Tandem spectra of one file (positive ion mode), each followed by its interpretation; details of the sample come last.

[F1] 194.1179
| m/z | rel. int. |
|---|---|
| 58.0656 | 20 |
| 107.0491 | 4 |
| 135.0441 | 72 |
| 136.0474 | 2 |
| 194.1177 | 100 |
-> Tentatively (4-carboxyphenyl)methyl-trimethylazanium, C[N+](C)(C)Cc1ccc(C(=O)O)cc1 (C11H16NO2, [M]+). (p = 0.58). Elutes at 3.2 min.
Structure candidates for C11H16NO2 [M]+, most likely first: (4-carboxyphenyl)methyl-trimethylazanium, C[N+](C)(C)Cc1ccc(C(=O)O)cc1 (58%); (3-carboxyphenyl)methyl-trimethylazanium, C[N+](C)(C)Cc1cccc(C(=O)O)c1 (6%); none of these (36%)
Peaks: 58.0656 C3H8N+; 107.0491 C7H7O+; 135.0441 C8H7O2+; 194.1177 precursor

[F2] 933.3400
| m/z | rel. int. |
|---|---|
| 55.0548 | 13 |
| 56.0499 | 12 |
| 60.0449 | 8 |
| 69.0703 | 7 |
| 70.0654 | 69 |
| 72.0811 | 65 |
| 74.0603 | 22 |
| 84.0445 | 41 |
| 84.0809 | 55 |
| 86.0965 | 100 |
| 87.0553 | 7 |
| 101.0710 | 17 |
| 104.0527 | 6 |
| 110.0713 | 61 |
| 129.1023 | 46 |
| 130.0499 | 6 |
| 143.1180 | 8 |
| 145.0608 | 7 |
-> Low-mass fragments fit 145.0608 C5H9N2O3+, 143.1180 C7H15N2O+, 130.0499 C5H8NO3+, 129.1023 C6H13N2O+, 110.0713 C5H8N3+, 101.0710 C4H9N2O+, 87.0553 C3H7N2O+, 86.0965 C5H12N+, 84.0809 C5H10N+, 84.0445 C4H6NO+, 74.0603 C3H8NO+, 72.0811 C4H10N+, 70.0654 C4H8N+, 69.0703 C5H9+, 60.0449 C2H6NO+, 56.0499 C3H6N+, 55.0548 C4H7+. Elutes at 3.6 min.

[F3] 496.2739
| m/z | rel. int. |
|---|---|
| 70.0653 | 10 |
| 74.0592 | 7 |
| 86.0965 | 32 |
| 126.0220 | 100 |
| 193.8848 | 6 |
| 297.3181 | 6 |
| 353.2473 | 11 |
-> Ion formula probably C26H42NO6S+. A better scan would help confirm this. (p = 0.64). Elutes at 3.6 min.
Structure candidates, most likely first: 7-oxo-taurodeoxycholate, CC(CCC(=O)NCCS(=O)(=O)O)C1CCC2C3C(=O)CC4CC(O)CCC4(C)C3CC(O)C12C as [M+H-H2O]+ (15%); CC(CCC(=O)NCCS(=O)(=O)O)C1CCC2C3=CCC4CC(O)CCC4(C)C3CC(=O)C21C as [M+H]+ (in silico) (5%); none of these (80%)
Peaks: 70.0653 C4H8N+; 74.0592 C3H8NO+; 86.0965 C5H12N+; 126.0220 C2H8NO3S+; 353.2473 C24H33O2+

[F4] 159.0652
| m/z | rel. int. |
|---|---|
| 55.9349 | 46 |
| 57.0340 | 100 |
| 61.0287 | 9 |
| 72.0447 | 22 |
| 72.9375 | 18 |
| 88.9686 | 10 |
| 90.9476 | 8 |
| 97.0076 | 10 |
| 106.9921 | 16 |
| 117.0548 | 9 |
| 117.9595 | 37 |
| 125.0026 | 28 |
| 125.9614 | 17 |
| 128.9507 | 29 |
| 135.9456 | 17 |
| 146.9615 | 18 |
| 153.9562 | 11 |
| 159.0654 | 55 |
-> Ion formula probably C7H11O4+. Elutes at 3.6 min.

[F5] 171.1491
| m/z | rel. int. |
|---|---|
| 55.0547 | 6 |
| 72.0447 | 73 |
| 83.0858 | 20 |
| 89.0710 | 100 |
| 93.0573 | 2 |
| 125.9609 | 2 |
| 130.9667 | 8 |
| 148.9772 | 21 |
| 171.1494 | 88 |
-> Likely formula C9H18N2O ([M+H]+, ion C9H19N2O+). (p = 0.90). Elutes at 3.6 min.
Structure candidates for C9H18N2O [M+H]+, most likely first: 3-Cyclohexyl-1,1-dimethylurea, CN(C)C(=O)NC1CCCCC1 (28%); none of these (72%)
Peaks: 55.0547 C4H7+; 72.0447 C3H6NO+; 83.0858 C6H11+; 89.0710 C3H9N2O+; 171.1494 precursor

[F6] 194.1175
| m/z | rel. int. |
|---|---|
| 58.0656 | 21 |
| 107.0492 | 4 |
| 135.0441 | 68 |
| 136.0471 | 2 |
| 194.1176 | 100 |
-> Tentatively (4-carboxyphenyl)methyl-trimethylazanium, C[N+](C)(C)Cc1ccc(C(=O)O)cc1 (C11H16NO2, [M]+). (p = 0.58). Elutes at 3.7 min.
Structure candidates for C11H16NO2 [M]+, most likely first: (4-carboxyphenyl)methyl-trimethylazanium, C[N+](C)(C)Cc1ccc(C(=O)O)cc1 (58%); (3-carboxyphenyl)methyl-trimethylazanium, C[N+](C)(C)Cc1cccc(C(=O)O)c1 (6%); none of these (36%)
Peaks: 58.0656 C3H8N+; 107.0492 C7H7O+; 135.0441 C8H7O2+; 194.1176 precursor

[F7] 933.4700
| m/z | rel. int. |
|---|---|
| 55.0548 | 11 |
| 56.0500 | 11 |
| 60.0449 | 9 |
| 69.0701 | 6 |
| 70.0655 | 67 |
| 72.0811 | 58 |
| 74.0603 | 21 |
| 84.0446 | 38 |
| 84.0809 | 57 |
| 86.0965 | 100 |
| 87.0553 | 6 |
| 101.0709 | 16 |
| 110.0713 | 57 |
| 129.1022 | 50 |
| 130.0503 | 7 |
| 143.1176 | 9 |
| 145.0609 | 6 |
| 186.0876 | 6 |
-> Low-mass fragments fit 145.0609 C5H9N2O3+, 130.0503 C5H8NO3+, 129.1022 C6H13N2O+, 110.0713 C5H8N3+, 101.0709 C4H9N2O+, 87.0553 C3H7N2O+, 86.0965 C5H12N+, 84.0809 C5H10N+, 84.0446 C4H6NO+, 74.0603 C3H8NO+, 72.0811 C4H10N+, 70.0655 C4H8N+, 69.0701 C5H9+, 60.0449 C2H6NO+, 56.0500 C3H6N+, 55.0548 C4H7+. Elutes at 3.7 min.

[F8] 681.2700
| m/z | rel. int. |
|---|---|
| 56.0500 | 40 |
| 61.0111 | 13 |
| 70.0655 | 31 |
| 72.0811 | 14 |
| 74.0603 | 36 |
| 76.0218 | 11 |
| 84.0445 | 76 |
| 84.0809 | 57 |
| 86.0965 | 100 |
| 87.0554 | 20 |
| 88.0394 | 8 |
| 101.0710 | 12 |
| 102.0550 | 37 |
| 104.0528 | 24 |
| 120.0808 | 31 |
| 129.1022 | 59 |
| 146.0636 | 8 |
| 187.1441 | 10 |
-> Low-mass fragments fit 129.1022 C6H13N2O+, 120.0808 C8H10N+, 102.0550 C4H8NO2+, 101.0710 C4H9N2O+, 88.0394 C3H6NO2+, 87.0554 C3H7N2O+, 86.0965 C5H12N+, 84.0809 C5H10N+, 84.0445 C4H6NO+, 74.0603 C3H8NO+, 72.0811 C4H10N+, 70.0655 C4H8N+, 56.0500 C3H6N+. Elutes at 4.0 min.

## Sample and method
Organism or sample type: Mus musculus
MS platform: Q Exactive
Material: liver
Extract: methanol-water (1:1)
Method: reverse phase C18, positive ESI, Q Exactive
Data set: ABX 3D Mouse Plates 1-16
Accession: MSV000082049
